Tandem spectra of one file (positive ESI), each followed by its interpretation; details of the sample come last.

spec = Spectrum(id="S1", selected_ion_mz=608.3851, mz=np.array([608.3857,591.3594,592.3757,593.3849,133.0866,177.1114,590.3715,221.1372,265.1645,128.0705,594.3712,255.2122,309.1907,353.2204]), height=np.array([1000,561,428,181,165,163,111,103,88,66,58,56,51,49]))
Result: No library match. No confident formula. Losses from the precursor: NH3 to 591.3594, H2O to 590.3715. By mass alone: 128.0705 C6H10NO2+. tR 3.7 min.

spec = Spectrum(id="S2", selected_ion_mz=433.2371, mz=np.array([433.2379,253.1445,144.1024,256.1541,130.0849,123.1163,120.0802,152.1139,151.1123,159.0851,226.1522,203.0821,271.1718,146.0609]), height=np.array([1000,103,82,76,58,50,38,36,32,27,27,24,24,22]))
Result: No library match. No confident formula. By mass alone: 151.1123 C10H15O+, 144.1024 C7H14NO2+, 123.1163 C9H15+, 120.0802 C8H10N+. tR 3.7 min.

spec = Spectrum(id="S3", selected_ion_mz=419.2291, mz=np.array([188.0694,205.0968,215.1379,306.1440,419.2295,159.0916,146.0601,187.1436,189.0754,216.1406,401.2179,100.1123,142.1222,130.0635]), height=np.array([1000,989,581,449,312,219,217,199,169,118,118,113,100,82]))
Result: C21H31N4O5+; most likely C21H30N4O5 as [M+H]+. No structure assigned. Class: Polypeptides. (p = 0.98). tR 3.8 min.
Chance of each structure for C21H30N4O5 [M+H]+: CCC(C)C(N)C(=O)NC(C(=O)NC(Cc1c[nH]c2ccccc12)C(=O)O)C(C)O 7% | CC(C)CC(N)C(=O)NC(C(=O)NC(Cc1c[nH]c2ccccc12)C(=O)O)C(C)O 4% | none of these 89%
Assigned peaks: 419.2295 C21H31N4O5+ (precursor) | 401.2179 C21H29N4O4+ loss of H2O | 306.1440 C15H20N3O4+ | 215.1379 C10H19N2O3+ | 205.0968 C11H13N2O2+ | 188.0694 C11H10NO2+ | 187.1436 C9H19N2O2+ | 159.0916 C10H11N2+ | 146.0601 C9H8NO+ | 142.1222 C8H16NO+ | 100.1123 C6H14N+

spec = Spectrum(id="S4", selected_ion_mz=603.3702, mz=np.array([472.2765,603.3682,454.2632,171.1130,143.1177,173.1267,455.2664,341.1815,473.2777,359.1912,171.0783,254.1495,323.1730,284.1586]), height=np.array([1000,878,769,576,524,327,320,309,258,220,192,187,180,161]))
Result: C27H51N6O9+; most likely C27H50N6O9 as [M+H]+. No structure assigned. (p = 0.87). tR 3.8 min.
Assigned peaks: 603.3682 C27H51N6O9+ (precursor) | 472.2765 C21H38N5O7+ | 359.1912 C15H27N4O6+ | 254.1495 C12H20N3O3+ | 171.1130 C8H15N2O2+ | 171.0783 C10H9N3+• | 143.1177 C7H15N2O+

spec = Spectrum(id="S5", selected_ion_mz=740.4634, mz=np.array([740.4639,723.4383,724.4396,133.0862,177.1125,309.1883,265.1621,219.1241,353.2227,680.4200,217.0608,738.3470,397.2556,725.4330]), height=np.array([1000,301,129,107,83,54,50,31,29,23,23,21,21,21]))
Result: Tentatively HO-PEG16-OH, OCCOCCOCCOCCOCCOCCOCCOCCOCCOCCOCCOCCOCCOCCOCCOCCO (C32H66O17, [M+NH4]+). Class: Organooxygen compounds. (p = 0.52). tR 3.8 min.
Chance of each structure for C32H66O17 [M+NH4]+: HO-PEG16-OH, OCCOCCOCCOCCOCCOCCOCCOCCOCCOCCOCCOCCOCCOCCOCCOCCO 52% | none of these 48%
Assigned peaks: 740.4639 C32H70NO17+ (precursor) | 723.4383 C32H67O17+ loss of NH3 | 397.2556 C22H37O6+ | 219.1241 C13H17NO2+• | 177.1125 C8H17O4+ | 133.0862 C6H13O3+

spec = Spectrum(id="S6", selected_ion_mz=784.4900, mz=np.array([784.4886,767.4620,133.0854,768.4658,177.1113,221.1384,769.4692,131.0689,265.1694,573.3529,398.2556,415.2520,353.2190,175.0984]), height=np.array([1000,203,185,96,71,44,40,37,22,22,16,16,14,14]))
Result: Tentatively HO-PEG17-OH, OCCOCCOCCOCCOCCOCCOCCOCCOCCOCCOCCOCCOCCOCCOCCOCCOCCO (C34H70O18, [M+NH4]+). Class: Organooxygen compounds. (p = 0.52). tR 3.9 min.
Chance of each structure for C34H70O18 [M+NH4]+: HO-PEG17-OH, OCCOCCOCCOCCOCCOCCOCCOCCOCCOCCOCCOCCOCCOCCOCCOCCOCCO 52% | none of these 48%
Assigned peaks: 784.4886 C34H74NO18+ (precursor) | 767.4620 C34H71O18+ loss of NH3 | 415.2520 C18H39O10+ | 221.1384 C10H21O5+ | 177.1113 C8H17O4+ | 133.0854 C6H13O3+

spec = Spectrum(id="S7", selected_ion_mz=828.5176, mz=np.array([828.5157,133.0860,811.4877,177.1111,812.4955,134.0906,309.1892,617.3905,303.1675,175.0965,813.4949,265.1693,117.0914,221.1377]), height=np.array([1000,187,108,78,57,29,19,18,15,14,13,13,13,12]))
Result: Tentatively OCCOCCOCCOCCOCCOCCOCCOCCOCCOCCOCCOCCOCCOCCOCCOCCOCCOCCO (C36H74O19, [M+NH4]+). (p = 0.51). tR 3.9 min.
Chance of each structure for C36H74O19 [M+NH4]+: OCCOCCOCCOCCOCCOCCOCCOCCOCCOCCOCCOCCOCCOCCOCCOCCOCCOCCO 51% | none of these 49%
Assigned peaks: 828.5157 C36H78NO19+ (precursor) | 811.4877 C36H75O19+ loss of NH3 | 309.1892 C14H29O7+ | 221.1377 C10H21O5+ | 177.1111 C8H17O4+ | 175.0965 C8H15O4+ | 133.0860 C6H13O3+ | 117.0914 C6H13O2+

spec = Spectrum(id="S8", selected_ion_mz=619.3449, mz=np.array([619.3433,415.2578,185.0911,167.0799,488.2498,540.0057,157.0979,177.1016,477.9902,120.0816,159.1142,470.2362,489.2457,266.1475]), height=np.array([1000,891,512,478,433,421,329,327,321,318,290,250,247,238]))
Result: C30H47N6O8+; most likely C30H46N6O8 as [M+H]+. No structure assigned. (p = 0.72). tR 4.0 min.
Assigned peaks: 619.3433 C30H47N6O8+ (precursor) | 488.2498 C24H34N5O6+ | 470.2362 C21H34N4O8+• | 415.2578 C24H35N2O4+ | 185.0911 C8H13N2O3+ | 177.1016 C10H13N2O+ | 167.0799 C6H9N5O+• | 157.0979 C7H13N2O2+

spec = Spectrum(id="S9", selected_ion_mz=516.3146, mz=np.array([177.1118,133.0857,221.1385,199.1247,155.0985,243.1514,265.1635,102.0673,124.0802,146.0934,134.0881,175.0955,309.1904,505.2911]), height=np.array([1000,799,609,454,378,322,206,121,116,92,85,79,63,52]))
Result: Best ion formula, uncertain: C27H42N5O5+. This ion alone may not settle the call. (p = 0.54). tR 4.1 min.
Assigned peaks: 309.1904 C15H25N4O3+ | 175.0955 C8H15O4+

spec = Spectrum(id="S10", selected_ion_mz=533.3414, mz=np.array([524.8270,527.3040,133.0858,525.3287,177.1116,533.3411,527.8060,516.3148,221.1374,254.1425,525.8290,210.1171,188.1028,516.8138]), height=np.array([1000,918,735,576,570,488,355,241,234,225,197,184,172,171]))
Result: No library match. No confident formula. Losses from the precursor: NH3 to 516.3148. By mass alone: 133.0858 C6H13O3+. tR 4.1 min.

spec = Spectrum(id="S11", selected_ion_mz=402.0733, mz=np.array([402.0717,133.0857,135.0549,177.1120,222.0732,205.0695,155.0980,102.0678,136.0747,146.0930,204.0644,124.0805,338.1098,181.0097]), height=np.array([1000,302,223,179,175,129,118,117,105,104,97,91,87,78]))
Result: C16H15F3N3O4S+; most likely C16H14F3N3O4S as [M+H]+. No structure assigned. Class: Benzimidazoles. (p = 0.89). tR 4.2 min.
Chance of each structure for C16H14F3N3O4S [M+H]+: Cc1c(OCC(F)(F)F)ccnc1CS(=O)(=O)c1nc2ccc(O)cc2[nH]1 50% | Cc1c(OCC(F)(F)F)cc[n+]([O-])c1CS(=O)(=O)c1nc2ccccc2[nH]1 9% | none of these 41%
Assigned peaks: 402.0717 C16H15F3N3O4S+ (precursor) | 338.1098 C16H15F3N3O2+ loss of O2S | 146.0930 C5H12N3O2+ | 136.0747 C8H10NO+ | 135.0549 C7H7N2O+

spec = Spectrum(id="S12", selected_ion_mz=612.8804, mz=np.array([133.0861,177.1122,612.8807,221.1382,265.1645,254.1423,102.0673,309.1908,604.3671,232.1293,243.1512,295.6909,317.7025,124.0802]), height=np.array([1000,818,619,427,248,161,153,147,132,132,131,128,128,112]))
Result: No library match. No confident formula. By mass alone: 133.0861 C6H13O3+. tR 4.2 min.

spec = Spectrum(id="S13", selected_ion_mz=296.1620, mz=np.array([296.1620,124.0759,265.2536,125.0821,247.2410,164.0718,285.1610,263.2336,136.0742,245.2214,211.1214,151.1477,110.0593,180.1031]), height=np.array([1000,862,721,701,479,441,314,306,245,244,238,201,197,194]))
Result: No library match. No confident formula. By mass alone: 151.1477 C11H19+, 124.0759 C7H10NO+. tR 4.3 min.

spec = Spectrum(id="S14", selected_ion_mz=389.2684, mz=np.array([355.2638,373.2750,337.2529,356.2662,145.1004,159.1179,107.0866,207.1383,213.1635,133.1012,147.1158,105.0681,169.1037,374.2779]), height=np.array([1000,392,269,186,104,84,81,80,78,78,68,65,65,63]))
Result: Composition C24H37O4+; not identified further. tR 4.4 min.

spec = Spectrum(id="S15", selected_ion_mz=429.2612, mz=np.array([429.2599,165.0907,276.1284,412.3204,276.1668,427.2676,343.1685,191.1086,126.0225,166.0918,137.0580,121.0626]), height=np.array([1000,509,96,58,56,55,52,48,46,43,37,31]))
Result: Tentatively 3-alpha-7-beta-12-keto, CC(CCC(=O)O)C1CCC2C3C(O)CC4CC(O)CCC4(C)C3CC(=O)C12C (C24H38O5, [M+Na]+). Class: Steroids and steroid derivatives. This ion alone may not settle the call. (p = 0.54). tR 4.6 min.
Assigned peaks: 429.2599 C24H38NaO5+ (precursor) | 165.0907 C10H13O2+ | 137.0580 C6H10NaO2+ | 121.0626 C6H10NaO+

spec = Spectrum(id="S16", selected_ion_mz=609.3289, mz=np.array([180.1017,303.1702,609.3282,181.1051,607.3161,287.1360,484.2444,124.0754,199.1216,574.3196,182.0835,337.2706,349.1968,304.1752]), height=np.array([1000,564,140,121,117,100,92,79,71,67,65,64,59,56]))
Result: C33H45N4O7+; most likely C33H44N4O7 as [M+H]+. No structure assigned. Class: Tetrapyrroles and derivatives. (p = 0.84). tR 4.6 min.
Chance of each structure for C33H44N4O7 [M+H]+: CCC1=C(C)C(Cc2[nH]c(Cc3[nH]c(CC4NC(=O)C(C)=C4CCO)c(C)c3CCC(=O)O)c(CCC(=O)O)c2C)NC1=O 30% | CC=C1C(=O)NC(Cc2[nH]c(Cc3[nH]c(=CC4NC(=O)C(C)C4CC)c(=CO)c3CCC(=O)O)c(CCC(=O)O)c2C)C1C 4% | CCC1C(=O)NC(Cc2[nH]c(Cc3[nH]c(C=C4NC(=O)C(C)C4CC)c(C)c3CCC(=O)O)c(CCC(=O)O)c2C)C1=CO 4% | none of these 62%
Assigned peaks: 609.3282 C33H45N4O7+ (precursor) | 484.2444 C26H34N3O6+ | 349.1968 C15H29N2O7+ | 303.1702 C17H23N2O3+ | 199.1216 C13H15N2+ | 180.1017 C10H14NO2+ | 124.0754 C7H10NO+

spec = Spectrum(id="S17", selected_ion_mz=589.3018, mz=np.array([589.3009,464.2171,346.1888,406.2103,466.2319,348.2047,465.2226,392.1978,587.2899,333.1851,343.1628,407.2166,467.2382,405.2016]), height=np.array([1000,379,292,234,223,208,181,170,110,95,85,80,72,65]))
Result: C33H41N4O6+; most likely C33H40N4O6 as [M+H]+. No structure assigned. Class: Tetrapyrroles and derivatives. (p = 0.83). tR 4.7 min.
Chance of each structure for C33H40N4O6 [M+H]+: CC=C1C(=CC2=NC(=Cc3[nH]c(CC4NC(=O)C(CC)=C4C)c(C)c3CCC(=O)O)C(CCC(=O)O)=C2C)NC(=O)C1C (in silico) 13% | none of these 87%
Assigned peaks: 589.3009 C33H41N4O6+ (precursor) | 466.2319 C26H32N3O5+ | 464.2171 C26H30N3O5+ | 406.2103 C24H28N3O3+ | 405.2016 C21H29N2O6+ | 348.2047 C22H26N3O+ | 343.1628 C19H23N2O4+ | 333.1851 C23H25O2+

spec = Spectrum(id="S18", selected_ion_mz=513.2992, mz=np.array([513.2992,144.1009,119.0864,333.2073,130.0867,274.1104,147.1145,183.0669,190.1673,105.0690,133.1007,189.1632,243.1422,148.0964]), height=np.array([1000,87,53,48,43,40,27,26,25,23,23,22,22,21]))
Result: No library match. No confident formula. By mass alone: 148.0964 C6H14NO3+, 133.1007 C10H13+, 130.0867 C6H12NO2+, 105.0690 C8H9+. tR 4.7 min.

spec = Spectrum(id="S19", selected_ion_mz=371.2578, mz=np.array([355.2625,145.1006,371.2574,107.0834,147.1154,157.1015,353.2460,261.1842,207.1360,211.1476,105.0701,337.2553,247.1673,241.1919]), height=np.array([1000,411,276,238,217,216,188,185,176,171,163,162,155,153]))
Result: Composition C24H35O3+; not identified further. A better scan would help confirm this. tR 4.7 min.

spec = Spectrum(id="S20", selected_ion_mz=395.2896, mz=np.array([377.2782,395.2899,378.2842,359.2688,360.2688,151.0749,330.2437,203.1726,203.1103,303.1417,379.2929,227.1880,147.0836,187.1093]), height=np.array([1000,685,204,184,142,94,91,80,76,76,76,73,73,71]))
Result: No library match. No confident formula. Losses from the precursor: H2O to 377.2782, 2 H2O to 359.2688. tR 4.8 min.

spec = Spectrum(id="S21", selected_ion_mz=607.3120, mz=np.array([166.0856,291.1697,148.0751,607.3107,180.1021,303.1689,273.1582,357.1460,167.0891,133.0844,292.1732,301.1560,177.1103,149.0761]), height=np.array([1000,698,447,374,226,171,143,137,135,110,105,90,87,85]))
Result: Best ion formula, uncertain: C33H43N4O7+. Class: Tetrapyrroles and derivatives. (p = 0.88). tR 4.8 min.
Assigned peaks: 607.3107 C33H43N4O7+ (precursor) | 303.1689 C17H23N2O3+ | 291.1697 C16H23N2O3+ | 273.1582 C16H21N2O2+ | 180.1021 C10H14NO2+ | 166.0856 C9H12NO2+ | 148.0751 C9H10NO+

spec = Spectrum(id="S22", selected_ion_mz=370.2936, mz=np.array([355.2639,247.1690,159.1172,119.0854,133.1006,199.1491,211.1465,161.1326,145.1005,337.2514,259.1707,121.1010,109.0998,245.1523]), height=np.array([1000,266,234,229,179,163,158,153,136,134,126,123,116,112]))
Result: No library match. No confident formula. By mass alone: 161.1326 C12H17+, 159.1172 C12H15+, 145.1005 C11H13+, 133.1006 C10H13+, 121.1010 C9H13+, 119.0854 C9H11+. tR 4.9 min.

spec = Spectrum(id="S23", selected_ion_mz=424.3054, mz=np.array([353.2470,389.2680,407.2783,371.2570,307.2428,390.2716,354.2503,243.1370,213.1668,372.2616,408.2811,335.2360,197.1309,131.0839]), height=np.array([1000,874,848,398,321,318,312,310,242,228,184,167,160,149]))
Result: Likely 3-alpha-7-beta-12-keto, CC(CCC(=O)O)C1CCC2C3C(O)CC4CC(O)CCC4(C)C3CC(=O)C12C (C24H38O5, [M+NH4]+). Class: Steroids and steroid derivatives. (p = 0.78). tR 5.0 min.
Chance of each structure for C24H38O5 [M+NH4]+: 3-alpha-7-beta-12-keto, CC(CCC(=O)O)C1CCC2C3C(O)CC4CC(O)CCC4(C)C3CC(=O)C12C 78% | none of these 22%
Assigned peaks: 407.2783 C24H39O5+ loss of NH3 | 389.2680 C24H37O4+ loss of H2O + NH3 | 371.2570 C24H35O3+ loss of 2 H2O + NH3 | 353.2470 C24H33O2+ loss of H9NO3 | 335.2360 C24H31O+ loss of H11NO4 | 307.2428 C23H31+

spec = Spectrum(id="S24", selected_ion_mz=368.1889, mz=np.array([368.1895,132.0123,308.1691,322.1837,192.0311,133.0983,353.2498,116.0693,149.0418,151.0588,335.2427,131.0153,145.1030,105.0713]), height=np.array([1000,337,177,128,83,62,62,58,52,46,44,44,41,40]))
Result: Best ion formula, uncertain: C19H30NO4S+. The call may need more than this one scan. tR 5.0 min.

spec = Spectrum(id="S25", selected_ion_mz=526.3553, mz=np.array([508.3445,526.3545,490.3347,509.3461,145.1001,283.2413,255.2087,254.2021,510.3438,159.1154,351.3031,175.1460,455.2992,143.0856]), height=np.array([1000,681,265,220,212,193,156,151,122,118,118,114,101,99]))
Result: C29H52NO5S+; most likely C29H51NO5S as [M+H]+. No structure assigned. Class: Steroids and steroid derivatives. (p = 0.83). tR 5.0 min.
Assigned peaks: 526.3545 C29H52NO5S+ (precursor) | 508.3445 C29H50NO4S+ loss of H2O | 490.3347 C29H48NO3S+ loss of 2 H2O | 455.2992 C29H43O2S+ loss of H9NO3 | 351.3031 C26H39+ | 283.2413 C21H31+ | 254.2021 C19H26+• | 145.1001 C11H13+ | 143.0856 C11H11+

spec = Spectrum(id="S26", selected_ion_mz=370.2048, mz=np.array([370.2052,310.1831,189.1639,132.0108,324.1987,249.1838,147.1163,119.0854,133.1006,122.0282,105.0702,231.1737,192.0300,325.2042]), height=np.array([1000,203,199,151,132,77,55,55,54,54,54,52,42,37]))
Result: C19H32NO4S+; most likely C19H31NO4S as [M+H]+. No structure assigned. Class: Carboxylic acids and derivatives. (p = 0.88). tR 5.1 min.
Assigned peaks: 370.2052 C19H32NO4S+ (precursor) | 324.1987 C18H30NO2S+ loss of CH2O2 | 310.1831 C17H28NO2S+ loss of C2H4O2 | 249.1838 C16H25O2+ | 231.1737 C16H23O+ | 189.1639 C14H21+ | 147.1163 C11H15+ | 133.1006 C10H13+ | 132.0108 C4H6NO2S+ | 119.0854 C9H11+ | 105.0702 C8H9+

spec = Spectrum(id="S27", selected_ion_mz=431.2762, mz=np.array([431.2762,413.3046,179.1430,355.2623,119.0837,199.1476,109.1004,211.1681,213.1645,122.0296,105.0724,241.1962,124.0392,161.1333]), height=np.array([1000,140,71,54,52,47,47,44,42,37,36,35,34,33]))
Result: Best ion formula, uncertain: C24H40NaO5+. tR 5.2 min.

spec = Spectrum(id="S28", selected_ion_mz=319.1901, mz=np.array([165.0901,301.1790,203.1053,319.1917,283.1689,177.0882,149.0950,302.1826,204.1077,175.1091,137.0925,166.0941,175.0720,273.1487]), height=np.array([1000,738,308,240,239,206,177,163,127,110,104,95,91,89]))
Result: C19H27O4+; most likely C19H26O4 as [M+H]+. No structure assigned. (p = 0.85). tR 5.2 min.
Chance of each structure for C19H26O4 [M+H]+: Cc1c(C)c2c(c(C)c1O)C=CC(C)(CCCC(C)C(=O)O)O2 (in silico) 11% | none of these 89%
Assigned peaks: 319.1917 C19H27O4+ (precursor) | 301.1790 C19H25O3+ loss of H2O | 283.1689 C19H23O2+ loss of 2 H2O | 273.1487 C17H21O3+ loss of C2H6O | 203.1053 C13H15O2+ | 165.0901 C10H13O2+ | 149.0950 C10H13O+

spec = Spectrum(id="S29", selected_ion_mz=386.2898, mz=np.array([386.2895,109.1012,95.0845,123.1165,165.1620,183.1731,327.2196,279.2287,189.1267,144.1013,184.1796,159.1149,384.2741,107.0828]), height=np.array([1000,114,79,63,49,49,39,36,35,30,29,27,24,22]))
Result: C21H40NO5+; most likely C21H39NO5 as [M+H]+. No structure assigned. (p = 0.78). tR 5.3 min.
Assigned peaks: 386.2895 C21H40NO5+ (precursor) | 189.1267 C13H17O+ | 183.1731 C12H23O+ | 144.1013 C7H14NO2+ | 123.1165 C9H15+ | 109.1012 C8H13+ | 95.0845 C7H11+

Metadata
Organism or sample type: Homo sapiens
MS platform: maXis
Study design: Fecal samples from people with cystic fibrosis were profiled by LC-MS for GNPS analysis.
Sample: clinical group: cystic fibrosis; material: feces
Study: CF Fecal study
Tags: cystic fibrosis, fecal
Accession: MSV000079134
